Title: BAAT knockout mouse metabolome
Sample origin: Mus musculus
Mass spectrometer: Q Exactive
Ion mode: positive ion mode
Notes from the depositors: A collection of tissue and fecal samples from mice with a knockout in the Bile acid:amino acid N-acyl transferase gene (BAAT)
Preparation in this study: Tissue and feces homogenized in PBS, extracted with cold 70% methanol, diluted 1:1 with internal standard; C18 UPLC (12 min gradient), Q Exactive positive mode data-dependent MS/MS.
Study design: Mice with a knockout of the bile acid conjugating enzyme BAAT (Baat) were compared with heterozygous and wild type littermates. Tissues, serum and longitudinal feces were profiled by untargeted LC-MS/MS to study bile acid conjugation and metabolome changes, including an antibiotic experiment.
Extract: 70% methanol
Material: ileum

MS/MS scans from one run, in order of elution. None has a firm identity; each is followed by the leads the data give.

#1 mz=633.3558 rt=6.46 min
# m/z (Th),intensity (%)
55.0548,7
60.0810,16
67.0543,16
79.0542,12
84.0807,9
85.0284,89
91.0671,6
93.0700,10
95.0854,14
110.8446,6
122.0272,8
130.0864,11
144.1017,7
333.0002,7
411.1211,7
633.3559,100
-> Low-mass fragments fit 144.1017 C7H14NO2+, 130.0864 C6H12NO2+, 95.0854 C7H11+, 93.0700 C7H9+, 85.0284 C4H5O2+, 84.0807 C5H10N+, 79.0542 C6H7+, 67.0543 C5H7+, 60.0810 C3H10N+. Commonly read as 85.0284 (the acylcarnitine marker), though other structures fit. Tentative formulas, best first: C34H53N2O7S+, score 0.16. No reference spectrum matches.

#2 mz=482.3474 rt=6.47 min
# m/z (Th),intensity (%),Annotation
79.0541,11,C6H7+
81.0697,19,C6H9+
91.0542,10,C7H7+
93.0698,20,C7H9+
95.0855,20,C7H11+
105.0699,19,C8H9+
107.0854,23,C8H11+
109.1010,13,C8H13+
119.0855,22,C9H11+
121.1010,19,C9H13+
126.0219,38,
131.0854,12,C10H11+
133.1012,20,C10H13+
145.1011,24,C11H13+
147.1167,16,C11H15+
159.1168,24,C12H15+
161.1324,14,C12H17+
171.1166,13,C13H15+
173.1324,10,C13H17+
201.1632,14,C15H21+
213.1629,15,C16H21+
253.1947,17,C19H25+
339.2680,12,C24H35O+ (loss of C3H13NO5)
383.2913,10,
411.2884,100,C27H39O3+ (loss of H9NO3)
429.2992,78,C27H41O4+ (loss of 2 H2O + NH3)
464.2823,61,
482.3471,11,C27H48NO6+ (precursor)
-> Likely formula C27H44O6 ([M+NH4]+, ion C27H48NO6+). Likely class: Steroids and steroid derivatives.

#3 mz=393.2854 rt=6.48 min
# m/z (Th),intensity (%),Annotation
57.0701,15,C4H9+
83.0604,3,
110.0712,44,C5H8N3+
156.0768,15,C6H10N3O2+
157.0813,3,
218.1290,5,C12H16N3O+ (loss of C9H21NO2)
266.9959,3,
292.1992,4,
293.1864,4,C16H25N2O3+ (loss of C5H12N2)
302.1855,7,
318.1664,3,
376.2586,100,C21H34N3O3+ (loss of NH3)
-> [M+NH4]+ of C21H33N3O3; best candidate, uncertain: CC(C)(C)C(=O)Nc1cc(NC(=O)C(C)(C)C)cc(NC(=O)C(C)(C)C)c1.
Structure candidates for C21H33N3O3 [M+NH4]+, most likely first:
- CC(C)(C)C(=O)Nc1cc(NC(=O)C(C)(C)C)cc(NC(=O)C(C)(C)C)c1 (0.62)
- CC(C)CC(=O)Nc1cc(NC(=O)C(C)(C)C)cc(NC(=O)C(C)(C)C)c1 (0.03)
- none of these (0.35)

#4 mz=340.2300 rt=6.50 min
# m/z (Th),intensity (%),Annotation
67.0545,9,C5H7+
69.0701,12,C5H9+
76.0217,5,C2H6NS+
79.0543,8,C6H7+
81.0698,100,C6H9+
93.0698,16,C7H9+
95.0854,26,C7H11+
107.0859,9,C8H11+
109.1015,12,C8H13+
119.0163,8,C4H7O2S+
121.1011,21,C9H13+
123.1172,9,C9H15+
134.1113,3,
135.1168,6,C10H15+
136.0425,33,C4H10NO2S+
137.1329,11,C10H17+
149.1330,12,C11H17+ (loss of C8H17NO2S)
-> [M+H]+ of C19H33NO2S, probably S-[(2E,6E)-farnesyl]-cysteine methyl ester, COC(=O)C(N)CSCC=C(C)CCC=C(C)CCC=C(C)C.
Structure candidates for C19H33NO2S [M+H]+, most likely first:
- S-[(2E,6E)-farnesyl]-cysteine methyl ester, COC(=O)C(N)CSCC=C(C)CCC=C(C)CCC=C(C)C (0.77)
- none of these (0.23)

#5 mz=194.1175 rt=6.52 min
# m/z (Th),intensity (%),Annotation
58.0653,15,C3H8N+ (loss of C8H8O2)
72.0442,5,C3H6NO+ (loss of C8H10O)
100.8794,3,
102.9838,4,
107.0492,12,C7H7O+ (loss of C4H9NO)
134.0604,6,C8H8NO+ (loss of C3H8O)
135.0439,73,C8H7O2+ (loss of C3H9N)
149.0609,4,
151.0630,14,C8H9NO2+•
166.0863,11,C9H12NO2+ (loss of C2H4)
179.0941,10,C10H13NO2+•
194.1173,100,C11H16NO2+ (precursor)
-> [M]+ of C11H16NO2; best candidate, uncertain: (4-carboxyphenyl)methyl-trimethylazanium, C[N+](C)(C)Cc1ccc(C(=O)O)cc1.
Structure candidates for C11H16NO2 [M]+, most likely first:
- (4-carboxyphenyl)methyl-trimethylazanium, C[N+](C)(C)Cc1ccc(C(=O)O)cc1 (0.54)
- (3-carboxyphenyl)methyl-trimethylazanium, C[N+](C)(C)Cc1cccc(C(=O)O)c1 (0.06)
- none of these (0.40)

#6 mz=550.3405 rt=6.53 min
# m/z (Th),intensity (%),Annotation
67.0543,14,C5H7+
81.0698,28,C6H9+
93.0697,9,C7H9+
95.0854,18,C7H11+
105.0698,12,C8H9+
107.0854,23,C8H11+
109.1012,28,C8H13+
119.0855,14,C9H11+
121.1013,11,C9H13+
131.0856,11,C10H11+
133.1012,19,C10H13+
145.1013,25,C11H13+
147.1169,14,C11H15+
157.1010,11,C12H13+
159.1164,22,C12H15+
161.1318,9,C12H17+
171.1166,10,C13H15+
173.1323,9,C13H17+
213.1635,14,C16H21+
227.1790,9,C17H23+
253.1946,11,C19H25+
363.3013,11,
381.3143,71,
399.3249,100,
417.3356,94,
470.3847,23,C27H52NO5+ (loss of SO3)
479.2823,11,C27H43O5S+ (loss of H9NO3)
497.2913,13,C27H45O6S+ (loss of 2 H2O + NH3)
-> Composition C27H52NO8S+; not identified further.

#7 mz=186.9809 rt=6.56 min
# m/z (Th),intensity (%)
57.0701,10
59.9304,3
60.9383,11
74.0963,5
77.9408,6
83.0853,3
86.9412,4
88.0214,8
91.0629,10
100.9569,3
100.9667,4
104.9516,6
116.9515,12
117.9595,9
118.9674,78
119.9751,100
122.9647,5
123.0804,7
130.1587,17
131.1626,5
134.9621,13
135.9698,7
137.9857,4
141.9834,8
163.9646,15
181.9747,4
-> Likely inorganic or metal-containing ion.

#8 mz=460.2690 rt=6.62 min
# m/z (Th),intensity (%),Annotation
69.0335,5,C4H5O+
107.0854,13,C8H11+
119.0854,100,C9H11+
135.0803,21,C9H11O+
281.1376,4,
415.2108,6,C24H31O6+ (loss of C2H7N)
-> Tentative composition C26H38NO6+. A better scan would help confirm this.

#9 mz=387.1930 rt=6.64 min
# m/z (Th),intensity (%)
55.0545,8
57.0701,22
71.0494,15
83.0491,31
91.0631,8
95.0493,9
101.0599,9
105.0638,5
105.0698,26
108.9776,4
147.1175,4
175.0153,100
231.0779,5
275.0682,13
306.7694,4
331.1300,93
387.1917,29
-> Mass differences fit C4H8 to 331.1300. Tentative formulas, best first: C19H32O6P+, score 0.55. Assuming C19H32O6P+: main product ions: 331.1300 C15H24O6P+, 275.0682 C11H16O6P+, 231.0779 C10H16O4P+, 175.0153 C6H8O4P+, 105.0698 C8H9+, 101.0599 C5H9O2+, 95.0493 C6H7O+, 83.0491 C5H7O+, 71.0494 C4H7O+, 57.0701 C4H9+, 55.0545 C4H7+. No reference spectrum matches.

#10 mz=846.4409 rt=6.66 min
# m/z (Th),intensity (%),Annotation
69.0336,8,C4H5O+
70.0651,7,C4H8N+
84.0443,4,C4H6NO+
84.0807,10,C5H10N+
86.0964,6,C5H12N+
91.0539,4,C7H7+
91.0694,6,
107.0854,24,C8H11+
119.0855,100,C9H11+
129.1018,3,
135.0803,16,C9H11O+
281.1375,7,C15H21O5+
415.2097,15,
-> [2M+NH4]+ of C24H30O6; a weak lead is Eplerenone, COC(=O)C1CC2=CC(=O)CCC2(C)C23OC2CC2(C)C(CCC24CCC(=O)O4)C13 or something close to it. This ion alone may not settle the call.

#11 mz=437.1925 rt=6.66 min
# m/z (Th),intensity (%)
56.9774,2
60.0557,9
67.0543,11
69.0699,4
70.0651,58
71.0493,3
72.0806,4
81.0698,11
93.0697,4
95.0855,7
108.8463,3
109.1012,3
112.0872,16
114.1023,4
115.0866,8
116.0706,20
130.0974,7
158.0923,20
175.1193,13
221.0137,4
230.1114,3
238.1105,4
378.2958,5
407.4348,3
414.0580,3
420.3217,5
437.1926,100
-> Low-mass fragments fit 158.0923 C6H12N3O2+, 130.0974 C5H12N3O+, 116.0706 C5H10NO2+, 115.0866 C5H11N2O+, 114.1023 C5H12N3+, 112.0872 C5H10N3+, 95.0855 C7H11+, 93.0697 C7H9+, 81.0698 C6H9+, 72.0806 C4H10N+, 71.0493 C4H7O+, 70.0651 C4H8N+, 69.0699 C5H9+, 67.0543 C5H7+. Commonly read as 70.0651 (proline immonium), though other structures fit. Tentative formulas, best first: C22H25N6O4+, score 0.26. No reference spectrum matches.

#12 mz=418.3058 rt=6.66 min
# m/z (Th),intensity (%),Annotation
83.0604,5,C4H7N2+
91.0661,4,
93.0445,4,
95.0600,3,
110.0712,96,C5H8N3+
119.0855,100,C9H11+
120.0888,81,
121.0923,21,
156.0765,37,C6H10N3O2+
418.3051,36,C24H40N3O3+ (precursor)
-> Tentatively the lipid FA 18:2 amide of histidine (C24H39N3O3, [M+H]+).

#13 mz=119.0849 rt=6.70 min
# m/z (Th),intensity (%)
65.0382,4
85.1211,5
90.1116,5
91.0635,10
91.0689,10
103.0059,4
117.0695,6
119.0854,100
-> Composition C9H11+; not identified further. A better scan would help confirm this.

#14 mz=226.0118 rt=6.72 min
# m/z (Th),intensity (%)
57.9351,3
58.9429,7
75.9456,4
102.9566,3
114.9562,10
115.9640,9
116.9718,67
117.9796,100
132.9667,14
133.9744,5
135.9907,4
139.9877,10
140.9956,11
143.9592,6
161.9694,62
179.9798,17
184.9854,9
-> Likely inorganic or metal-containing ion.

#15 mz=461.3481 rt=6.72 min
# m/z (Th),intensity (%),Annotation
67.0542,7,C5H7+
70.0619,8,
70.0651,48,C4H8N+
72.0808,7,C4H10N+
81.0699,7,C6H9+
91.0541,21,C7H7+
95.0854,9,C7H11+
101.8842,5,
105.0700,7,C8H9+
107.0855,9,C8H11+
108.0890,6,
112.0867,13,C5H10N3+
119.0854,59,C9H11+
120.0884,14,
135.0803,15,C9H11O+
158.0923,11,C6H12N3O2+
461.3472,100,C26H45N4O3+ (precursor)
-> Probably FA 20:4 amide of arginine, C26H44N4O3, as [M+H]+. A better scan would help confirm this.
